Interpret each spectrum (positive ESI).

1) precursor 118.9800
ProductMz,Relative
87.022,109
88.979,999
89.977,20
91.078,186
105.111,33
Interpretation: Likely inorganic or metal-containing ion. This scan alone may not settle the call. (p = 0.78). Retention time: 10.5 min.

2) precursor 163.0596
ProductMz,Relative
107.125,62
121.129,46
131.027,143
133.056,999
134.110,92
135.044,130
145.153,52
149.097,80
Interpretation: Tentative composition C6H11O5+. This scan alone may not settle the call. Some main peaks are unassigned, so the spectrum may be mixed. Retention time: 10.5 min.

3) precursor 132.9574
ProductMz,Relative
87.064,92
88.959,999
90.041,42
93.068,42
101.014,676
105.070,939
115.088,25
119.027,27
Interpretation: Likely inorganic or metal-containing ion. This scan alone may not settle the call. (p = 0.69). Retention time: 10.5 min.

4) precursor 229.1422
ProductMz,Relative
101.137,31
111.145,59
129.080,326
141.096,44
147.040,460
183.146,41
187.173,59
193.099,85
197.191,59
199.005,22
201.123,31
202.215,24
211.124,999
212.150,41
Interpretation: Tentative composition C12H21O4+. This scan alone may not settle the call. Some main peaks are unassigned, so the spectrum may be mixed. Retention time: 10.5 min.

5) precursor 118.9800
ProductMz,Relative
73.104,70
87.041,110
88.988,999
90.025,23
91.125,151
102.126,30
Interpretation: Likely inorganic or metal-containing ion. This scan alone may not settle the call. (p = 0.78). Retention time: 10.5 min.

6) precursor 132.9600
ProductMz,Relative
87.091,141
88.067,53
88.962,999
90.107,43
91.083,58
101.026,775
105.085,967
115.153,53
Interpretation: Likely inorganic or metal-containing ion. This scan alone may not settle the call. (p = 0.78). Retention time: 10.6 min.

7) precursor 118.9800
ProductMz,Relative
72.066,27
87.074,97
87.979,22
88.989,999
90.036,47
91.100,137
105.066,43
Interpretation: Likely inorganic or metal-containing ion. This scan alone may not settle the call. (p = 0.78). Retention time: 10.6 min.

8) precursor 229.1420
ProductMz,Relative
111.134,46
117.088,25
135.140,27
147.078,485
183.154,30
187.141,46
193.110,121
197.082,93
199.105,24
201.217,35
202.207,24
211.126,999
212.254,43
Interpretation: Tentative composition C12H21O4+. This scan alone may not settle the call. Some main peaks are unassigned, so the spectrum may be mixed. Retention time: 10.6 min.

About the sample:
Organism or sample type: Homo sapiens
Mass spectrometer: LTQ Orbitrap Velos (Thermo Scientific)
Preparation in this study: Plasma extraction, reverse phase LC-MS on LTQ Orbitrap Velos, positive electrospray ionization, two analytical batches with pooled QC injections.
Sample metadata: material: maternal plasma
Study: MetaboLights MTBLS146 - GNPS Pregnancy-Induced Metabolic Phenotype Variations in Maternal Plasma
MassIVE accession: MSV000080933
